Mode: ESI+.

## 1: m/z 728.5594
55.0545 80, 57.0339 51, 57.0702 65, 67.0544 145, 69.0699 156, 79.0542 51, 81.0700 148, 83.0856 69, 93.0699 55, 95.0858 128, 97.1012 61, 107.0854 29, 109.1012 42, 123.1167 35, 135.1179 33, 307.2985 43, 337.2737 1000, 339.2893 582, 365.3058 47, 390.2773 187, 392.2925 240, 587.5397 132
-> Likely formula C41H78NO7P ([M+H]+, ion C41H79NO7P+). Confidence 0.98. Observed at 578 s.
Peaks: 55.0545 C4H7+; 57.0339 C3H5O+; 57.0702 C4H9+; 67.0544 C5H7+; 69.0699 C5H9+; 79.0542 C6H7+; 81.0700 C6H9+; 83.0856 C6H11+; 93.0699 C7H9+; 95.0858 C7H11+; 97.1012 C7H13+; 109.1012 C8H13+; 307.2985 C21H39O+; 337.2737 C21H37O3+; 339.2893 C21H39O3+; 365.3058 C23H41O3+; 587.5397 C39H71O3+

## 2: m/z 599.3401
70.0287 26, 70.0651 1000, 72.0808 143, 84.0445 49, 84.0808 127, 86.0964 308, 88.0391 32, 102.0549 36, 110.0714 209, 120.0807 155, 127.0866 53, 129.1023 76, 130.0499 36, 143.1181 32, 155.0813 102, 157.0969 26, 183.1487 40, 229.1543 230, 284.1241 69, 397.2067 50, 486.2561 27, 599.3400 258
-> Ion formula probably C27H47N6O9+. Confidence 0.71. Observed at 241 s.
Peaks: 70.0651 C4H8N+; 72.0808 C4H10N+; 84.0445 C4H6NO+; 84.0808 C5H10N+; 86.0964 C5H12N+; 110.0714 C5H8N3+; 120.0807 C8H10N+; 127.0866 C6H11N2O+; 129.1023 C6H13N2O+; 155.0813 C7H11N2O2+; 229.1543 C11H21N2O3+; 284.1241 C12H18N3O5+; 397.2067 C18H29N4O6+; 599.3400 C27H47N6O9+ (precursor)

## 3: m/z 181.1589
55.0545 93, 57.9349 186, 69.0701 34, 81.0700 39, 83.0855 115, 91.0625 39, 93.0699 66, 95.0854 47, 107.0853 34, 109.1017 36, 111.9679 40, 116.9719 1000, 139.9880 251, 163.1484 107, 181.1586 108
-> Composition C12H21O+; not identified further. Some main peaks are unassigned, so the spectrum may be mixed. Observed at 317 s.

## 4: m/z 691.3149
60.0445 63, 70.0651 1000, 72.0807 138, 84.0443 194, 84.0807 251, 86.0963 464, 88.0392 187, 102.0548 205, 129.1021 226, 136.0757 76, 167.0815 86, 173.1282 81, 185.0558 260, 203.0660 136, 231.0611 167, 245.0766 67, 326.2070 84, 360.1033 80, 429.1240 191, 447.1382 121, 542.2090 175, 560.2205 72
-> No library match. Formula: undetermined. Fragments with one fitting formula: 167.0815 C8H11N2O2+, 136.0757 C8H10NO+, 102.0548 C4H8NO2+, 88.0392 C3H6NO2+, 86.0963 C5H12N+, 84.0807 C5H10N+, 84.0443 C4H6NO+, 72.0807 C4H10N+, 70.0651 C4H8N+, 60.0445 C2H6NO+. Often a marker: 84.0807 (lysine or pipecolate immonium), 84.0443 (glutamate or glutamine fragment), 70.0651 (proline immonium); isomers are possible. Observed at 249 s.

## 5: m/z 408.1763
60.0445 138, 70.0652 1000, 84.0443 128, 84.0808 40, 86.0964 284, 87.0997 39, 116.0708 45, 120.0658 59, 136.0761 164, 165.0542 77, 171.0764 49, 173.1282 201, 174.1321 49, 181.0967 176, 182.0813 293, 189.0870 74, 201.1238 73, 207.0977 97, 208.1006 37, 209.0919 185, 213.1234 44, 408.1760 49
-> Tentatively Glu-Pro-Tyr, NC(CCC(=O)O)C(=O)N1CCCC1C(=O)NC(Cc1ccc(O)cc1)C(=O)O or a related isomer (C19H25N3O7, [M+H]+). Confidence 0.62. Observed at 163 s.
Peaks: 60.0445 C2H6NO+; 70.0652 C4H8N+; 84.0443 C4H6NO+; 84.0808 C5H10N+; 86.0964 C5H12N+; 116.0708 C5H10NO2+; 120.0658 C4H10NO3+; 136.0761 C8H10NO+; 165.0542 C9H9O3+; 171.0764 C7H11N2O3+; 173.1282 C8H17N2O2+; 181.0967 C9H13N2O2+; 182.0813 C9H12NO3+; 189.0870 C7H13N2O4+; 201.1238 C9H17N2O3+; 207.0977 C7H15N2O5+; 209.0919 C10H13N2O3+; 213.1234 C10H17N2O3+; 408.1760 C19H26N3O7+ (precursor)
Chance of each structure for C19H25N3O7 [M+H]+: Glu-Pro-Tyr, NC(CCC(=O)O)C(=O)N1CCCC1C(=O)NC(Cc1ccc(O)cc1)C(=O)O: 0.62; none of these: 0.38

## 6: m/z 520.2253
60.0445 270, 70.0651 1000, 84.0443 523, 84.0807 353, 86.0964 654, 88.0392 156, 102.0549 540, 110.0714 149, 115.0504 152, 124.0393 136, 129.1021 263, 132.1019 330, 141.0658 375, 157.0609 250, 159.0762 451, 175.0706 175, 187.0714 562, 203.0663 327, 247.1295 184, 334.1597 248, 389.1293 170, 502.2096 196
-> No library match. Formula: undetermined. Fragments with one fitting formula: 159.0762 C6H11N2O3+, 157.0609 C6H9N2O3+, 141.0658 C6H9N2O2+, 132.1019 C6H14NO2+, 124.0393 C6H6NO2+, 115.0504 C4H7N2O2+, 102.0549 C4H8NO2+, 88.0392 C3H6NO2+, 86.0964 C5H12N+, 84.0807 C5H10N+, 84.0443 C4H6NO+, 70.0651 C4H8N+, 60.0445 C2H6NO+. Often a marker: 86.0964 (leucine or isoleucine immonium), 84.0807 (lysine or pipecolate immonium), 84.0443 (glutamate or glutamine fragment); isomers are possible. Observed at 194 s.

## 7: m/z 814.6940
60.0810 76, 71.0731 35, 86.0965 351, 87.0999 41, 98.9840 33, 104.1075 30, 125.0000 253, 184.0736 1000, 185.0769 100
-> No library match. Formula: undetermined. Fragments with one fitting formula: 86.0965 C5H12N+, 60.0810 C3H10N+. Observed at 540 s.

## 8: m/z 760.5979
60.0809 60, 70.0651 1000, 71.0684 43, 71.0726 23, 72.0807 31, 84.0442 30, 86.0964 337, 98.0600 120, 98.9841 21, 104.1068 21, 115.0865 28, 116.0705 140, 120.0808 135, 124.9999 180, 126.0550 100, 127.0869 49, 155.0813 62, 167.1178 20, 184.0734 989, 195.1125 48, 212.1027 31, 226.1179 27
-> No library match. Formula: undetermined. Fragments with one fitting formula: 126.0550 C6H8NO2+, 120.0808 C8H10N+, 116.0705 C5H10NO2+, 98.0600 C5H8NO+, 86.0964 C5H12N+, 70.0651 C4H8N+, 60.0809 C3H10N+. Often a marker: 70.0651 (proline immonium); isomers are possible. Observed at 285 s.

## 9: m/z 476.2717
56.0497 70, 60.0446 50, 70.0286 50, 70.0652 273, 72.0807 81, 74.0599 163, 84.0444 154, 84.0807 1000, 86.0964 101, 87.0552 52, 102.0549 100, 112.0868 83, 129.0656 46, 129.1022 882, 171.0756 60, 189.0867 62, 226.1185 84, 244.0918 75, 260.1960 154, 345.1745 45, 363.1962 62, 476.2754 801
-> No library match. Ranked ion formulas (unconfirmed): C20H38N5O8+ (97% of fragment height). Fragments with one fitting formula: 171.0756 C7H11N2O3+, 129.1022 C6H13N2O+, 112.0868 C5H10N3+, 102.0549 C4H8NO2+, 87.0552 C3H7N2O+, 86.0964 C5H12N+, 84.0807 C5H10N+, 84.0444 C4H6NO+, 74.0599 C3H8NO+, 72.0807 C4H10N+, 70.0652 C4H8N+, 70.0286 C3H4NO+, 60.0446 C2H6NO+, 56.0497 C3H6N+. Often a marker: 84.0807 (lysine or pipecolate immonium), 84.0444 (glutamate or glutamine fragment), 70.0652 (proline immonium); isomers are possible. Observed at 106 s.

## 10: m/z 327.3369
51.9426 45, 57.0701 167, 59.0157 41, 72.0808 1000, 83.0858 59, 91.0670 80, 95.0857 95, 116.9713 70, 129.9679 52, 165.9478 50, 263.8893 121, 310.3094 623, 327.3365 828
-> [M+H]+ of C20H42N2O; probably palmitoylputrescine, CCCCCCCCCCCCCCCC(=O)NCCCCN or a near isomer. Confidence 0.71. Observed at 416 s.
Peaks: 57.0701 C4H9+; 72.0808 C4H10N+; 83.0858 C6H11+; 95.0857 C7H11+; 310.3094 C20H40NO+ loss of NH3; 327.3365 C20H43N2O+ (precursor)
Chance of each structure for C20H42N2O [M+H]+: palmitoylputrescine, CCCCCCCCCCCCCCCC(=O)NCCCCN: 0.71; none of these: 0.29

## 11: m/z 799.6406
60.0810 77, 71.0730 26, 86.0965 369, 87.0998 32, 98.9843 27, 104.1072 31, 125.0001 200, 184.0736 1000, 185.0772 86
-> Lipid PC O-38:3 (C46H88NO7P, [M+H]+); chains and positions are not fixed. The selected precursor is its M+1 isotope peak. Confidence 0.90. Observed at 550 s.

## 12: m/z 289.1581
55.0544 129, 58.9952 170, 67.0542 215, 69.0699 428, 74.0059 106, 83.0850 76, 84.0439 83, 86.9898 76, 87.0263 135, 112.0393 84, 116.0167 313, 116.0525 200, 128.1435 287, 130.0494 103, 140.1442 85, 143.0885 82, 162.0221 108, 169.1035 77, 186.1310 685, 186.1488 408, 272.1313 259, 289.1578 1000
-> Tentatively 2-[(2-heptyl-1,3-thiazolidine-4-carbonyl)amino]acetic acid, CCCCCCCC1NC(C(=O)NCC(=O)O)CS1 or a related isomer (C13H24N2O3S, [M+H]+). Likely class: Carboxylic acids and derivatives. Confidence 0.62. Observed at 351 s.
Peaks: 55.0544 C4H7+; 58.9952 C2H3S+; 67.0542 C5H7+; 69.0699 C5H9+; 74.0059 C2H4NS+; 83.0850 C6H11+; 84.0439 C4H6NO+; 86.9898 C3H3OS+; 87.0263 C4H7S+; 112.0393 C5H6NO2+; 116.0167 C4H6NOS+; 116.0525 C5H10NS+; 128.1435 C8H18N+; 130.0494 C5H8NO3+; 140.1442 C9H18N+; 143.0885 C8H15S+; 162.0221 C5H8NO3S+; 186.1310 C10H20NS+; 186.1488 C10H20NO2+; 272.1313 C13H22NO3S+ loss of NH3; 289.1578 C13H25N2O3S+ (precursor)
Chance of each structure for C13H24N2O3S [M+H]+: 2-[(2-heptyl-1,3-thiazolidine-4-carbonyl)amino]acetic acid, CCCCCCCC1NC(C(=O)NCC(=O)O)CS1: 0.62; none of these: 0.38

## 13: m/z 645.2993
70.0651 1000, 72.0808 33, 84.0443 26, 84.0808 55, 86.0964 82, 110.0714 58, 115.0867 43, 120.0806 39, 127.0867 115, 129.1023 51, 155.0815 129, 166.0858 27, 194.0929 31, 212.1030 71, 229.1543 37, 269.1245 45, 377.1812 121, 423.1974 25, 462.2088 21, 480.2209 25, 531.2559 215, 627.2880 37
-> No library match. Ranked ion formulas (unconfirmed): C28H45N4O13+ (100% of fragment height). Fragments with one fitting formula: 155.0815 C7H11N2O2+, 129.1023 C6H13N2O+, 127.0867 C6H11N2O+, 86.0964 C5H12N+, 84.0808 C5H10N+, 70.0651 C4H8N+. Often a marker: 70.0651 (proline immonium); isomers are possible. Observed at 231 s.

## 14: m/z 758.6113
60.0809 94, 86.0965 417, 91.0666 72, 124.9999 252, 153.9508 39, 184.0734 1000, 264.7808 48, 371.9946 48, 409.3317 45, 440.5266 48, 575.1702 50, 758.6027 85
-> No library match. Formula: undetermined. Fragments with one fitting formula: 86.0965 C5H12N+, 60.0809 C3H10N+. Observed at 585 s.

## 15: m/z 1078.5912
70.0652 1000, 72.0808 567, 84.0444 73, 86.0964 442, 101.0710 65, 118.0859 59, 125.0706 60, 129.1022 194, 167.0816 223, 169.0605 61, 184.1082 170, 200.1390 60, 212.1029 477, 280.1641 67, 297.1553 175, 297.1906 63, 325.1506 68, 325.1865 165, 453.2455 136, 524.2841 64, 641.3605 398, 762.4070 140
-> Likely formula C48H79N13O15 ([M+H]+, ion C48H80N13O15+). Confidence 0.84. Observed at 285 s.
Peaks: 70.0652 C4H8N+; 72.0808 C4H10N+; 84.0444 C4H6NO+; 86.0964 C5H12N+; 101.0710 C4H9N2O+; 118.0859 C5H12NO2+; 125.0706 C6H9N2O+; 129.1022 C6H13N2O+; 167.0816 C8H11N2O2+; 169.0605 C7H9N2O3+; 184.1082 C8H14N3O2+; 200.1390 C9H18N3O2+; 212.1029 C9H14N3O3+

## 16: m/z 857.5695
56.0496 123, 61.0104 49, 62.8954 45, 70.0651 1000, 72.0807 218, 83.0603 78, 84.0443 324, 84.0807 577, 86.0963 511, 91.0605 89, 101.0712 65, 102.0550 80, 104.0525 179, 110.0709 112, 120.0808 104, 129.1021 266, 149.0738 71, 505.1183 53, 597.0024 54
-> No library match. Formula: undetermined. Fragments with one fitting formula: 120.0808 C8H10N+, 110.0709 C5H8N3+, 102.0550 C4H8NO2+, 101.0712 C4H9N2O+, 86.0963 C5H12N+, 84.0807 C5H10N+, 84.0443 C4H6NO+, 83.0603 C4H7N2+, 72.0807 C4H10N+, 70.0651 C4H8N+, 56.0496 C3H6N+. Often a marker: 86.0963 (leucine or isoleucine immonium), 84.0807 (lysine or pipecolate immonium), 84.0443 (glutamate or glutamine fragment); isomers are possible. Observed at 266 s.

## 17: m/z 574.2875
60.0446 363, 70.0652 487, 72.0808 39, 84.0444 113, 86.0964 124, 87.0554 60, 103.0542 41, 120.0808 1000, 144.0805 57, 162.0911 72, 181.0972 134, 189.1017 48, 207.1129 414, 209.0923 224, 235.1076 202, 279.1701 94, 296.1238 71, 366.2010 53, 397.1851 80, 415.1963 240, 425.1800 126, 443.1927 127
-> Ion formula probably C28H40N5O8+. Confidence 0.75. Observed at 288 s.
Peaks: 60.0446 C2H6NO+; 70.0652 C4H8N+; 84.0444 C4H6NO+; 86.0964 C5H12N+; 87.0554 C3H7N2O+; 103.0542 C8H7+; 120.0808 C8H10N+; 144.0805 C10H10N+; 162.0911 C10H12NO+; 181.0972 C9H13N2O2+; 189.1017 C11H13N2O+; 207.1129 C11H15N2O2+; 209.0923 C10H13N2O3+; 235.1076 C12H15N2O3+; 279.1701 C15H23N2O3+; 296.1238 C13H18N3O5+; 366.2010 C18H28N3O5+; 415.1963 C21H27N4O5+; 425.1800 C22H25N4O5+; 443.1927 C22H27N4O6+
Chance of each structure for C28H36N4O8 [M+NH4]+: CC(C)CC(NC(=O)C(Cc1ccccc1)NC(=O)CC(NC(=O)C(N)Cc1ccc(O)cc1)C(=O)O)C(=O)O: 0.14; none of these: 0.86

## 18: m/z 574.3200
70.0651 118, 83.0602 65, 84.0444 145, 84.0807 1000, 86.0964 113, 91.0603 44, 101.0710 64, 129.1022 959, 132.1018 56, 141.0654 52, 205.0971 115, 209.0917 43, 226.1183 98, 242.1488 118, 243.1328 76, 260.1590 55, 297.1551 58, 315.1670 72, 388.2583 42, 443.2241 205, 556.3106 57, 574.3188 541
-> Ion formula probably C24H44N7O9+. Confidence 0.55. Observed at 86 s.
Peaks: 70.0651 C4H8N+; 83.0602 C4H7N2+; 84.0444 C4H6NO+; 84.0807 C5H10N+; 86.0964 C5H12N+; 101.0710 C4H9N2O+; 129.1022 C6H13N2O+; 132.1018 C6H14NO2+; 141.0654 C6H9N2O2+; 205.0971 C11H13N2O2+; 209.0917 C10H13N2O3+; 226.1183 C10H16N3O3+; 315.1670 C13H23N4O5+; 388.2583 C22H34N3O3+; 443.2241 C18H31N6O7+; 556.3106 C24H42N7O8+ loss of H2O; 574.3188 C24H44N7O9+ (precursor)

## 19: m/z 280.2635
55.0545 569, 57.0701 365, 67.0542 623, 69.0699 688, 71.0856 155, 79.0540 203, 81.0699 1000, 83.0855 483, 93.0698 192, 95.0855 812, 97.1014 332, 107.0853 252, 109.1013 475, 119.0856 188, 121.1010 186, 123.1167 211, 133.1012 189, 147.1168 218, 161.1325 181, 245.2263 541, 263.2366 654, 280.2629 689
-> Tentatively the lipid FA 18:2 amide (C18H33NO, [M+H]+). Confidence 0.66. Observed at 424 s.
Peaks: 55.0545 C4H7+; 57.0701 C4H9+; 67.0542 C5H7+; 69.0699 C5H9+; 71.0856 C5H11+; 79.0540 C6H7+; 81.0699 C6H9+; 83.0855 C6H11+; 93.0698 C7H9+; 95.0855 C7H11+; 97.1014 C7H13+; 107.0853 C8H11+; 109.1013 C8H13+; 119.0856 C9H11+; 121.1010 C9H13+; 123.1167 C9H15+; 133.1012 C10H13+; 147.1168 C11H15+; 245.2263 C18H29+ loss of H2O + NH3; 263.2366 C18H31O+ loss of NH3; 280.2629 C18H34NO+ (precursor)

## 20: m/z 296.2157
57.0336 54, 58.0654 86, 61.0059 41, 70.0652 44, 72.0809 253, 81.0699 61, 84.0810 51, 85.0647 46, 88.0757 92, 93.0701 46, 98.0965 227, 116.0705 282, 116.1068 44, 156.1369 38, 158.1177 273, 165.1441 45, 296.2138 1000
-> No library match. Formula: undetermined. Fragments with one fitting formula: 98.0965 C6H12N+, 93.0701 C7H9+, 88.0757 C4H10NO+, 84.0810 C5H10N+, 81.0699 C6H9+, 72.0809 C4H10N+, 70.0652 C4H8N+, 58.0654 C3H8N+, 57.0336 C3H5O+. Often a marker: 84.0810 (lysine or pipecolate immonium), 70.0652 (proline immonium); isomers are possible. Observed at 266 s.

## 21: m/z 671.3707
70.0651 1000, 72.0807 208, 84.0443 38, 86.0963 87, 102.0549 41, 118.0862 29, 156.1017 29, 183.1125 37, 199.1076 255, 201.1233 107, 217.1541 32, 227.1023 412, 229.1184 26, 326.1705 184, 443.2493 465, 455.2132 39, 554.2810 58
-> Ion formula probably C29H51N8O10+. Confidence 0.56. Observed at 256 s.
Peaks: 70.0651 C4H8N+; 72.0807 C4H10N+; 86.0963 C5H12N+; 102.0549 C4H8NO2+; 199.1076 C9H15N2O3+; 201.1233 C9H17N2O3+; 227.1023 C10H15N2O4+; 326.1705 C15H24N3O5+; 443.2493 C20H35N4O7+; 554.2810 C25H40N5O9+

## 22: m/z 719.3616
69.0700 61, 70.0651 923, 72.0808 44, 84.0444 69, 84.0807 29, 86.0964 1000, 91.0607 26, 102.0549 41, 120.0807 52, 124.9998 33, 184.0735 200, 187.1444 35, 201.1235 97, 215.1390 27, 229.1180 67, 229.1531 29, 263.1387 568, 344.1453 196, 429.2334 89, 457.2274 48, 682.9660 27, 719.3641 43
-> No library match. Formula: undetermined. Fragments with one fitting formula: 120.0807 C8H10N+, 86.0964 C5H12N+, 84.0444 C4H6NO+, 70.0651 C4H8N+, 69.0700 C5H9+. Often a marker: 70.0651 (proline immonium); isomers are possible. Observed at 276 s.

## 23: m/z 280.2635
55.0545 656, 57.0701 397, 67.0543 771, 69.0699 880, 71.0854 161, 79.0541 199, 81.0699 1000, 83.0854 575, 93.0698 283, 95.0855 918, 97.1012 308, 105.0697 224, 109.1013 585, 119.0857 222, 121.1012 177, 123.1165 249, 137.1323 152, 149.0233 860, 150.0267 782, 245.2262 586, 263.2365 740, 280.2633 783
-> Tentatively the lipid FA 18:2 amide (C18H33NO, [M+H]+). Confidence 0.53. Observed at 461 s.
Peaks: 55.0545 C4H7+; 57.0701 C4H9+; 67.0543 C5H7+; 69.0699 C5H9+; 71.0854 C5H11+; 79.0541 C6H7+; 81.0699 C6H9+; 83.0854 C6H11+; 93.0698 C7H9+; 95.0855 C7H11+; 97.1012 C7H13+; 105.0697 C8H9+; 109.1013 C8H13+; 119.0857 C9H11+; 121.1012 C9H13+; 123.1165 C9H15+; 137.1323 C10H17+; 245.2262 C18H29+ loss of H2O + NH3; 263.2365 C18H31O+ loss of NH3; 280.2633 C18H34NO+ (precursor)

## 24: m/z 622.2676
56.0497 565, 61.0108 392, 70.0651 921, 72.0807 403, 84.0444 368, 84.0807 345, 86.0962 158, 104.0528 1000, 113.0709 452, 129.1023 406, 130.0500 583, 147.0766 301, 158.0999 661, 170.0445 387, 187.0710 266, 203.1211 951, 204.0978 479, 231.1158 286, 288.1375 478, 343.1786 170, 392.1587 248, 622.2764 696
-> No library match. Formula: undetermined. Fragments with one fitting formula: 147.0766 C5H11N2O3+, 130.0500 C5H8NO3+, 129.1023 C6H13N2O+, 113.0709 C5H9N2O+, 86.0962 C5H12N+, 84.0807 C5H10N+, 84.0444 C4H6NO+, 72.0807 C4H10N+, 70.0651 C4H8N+, 56.0497 C3H6N+. Often a marker: 86.0962 (leucine or isoleucine immonium), 84.0807 (lysine or pipecolate immonium), 84.0444 (glutamate or glutamine fragment); isomers are possible. Observed at 217 s.

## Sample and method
Source: Homo sapiens
MS platform: Q Exactive
Sample: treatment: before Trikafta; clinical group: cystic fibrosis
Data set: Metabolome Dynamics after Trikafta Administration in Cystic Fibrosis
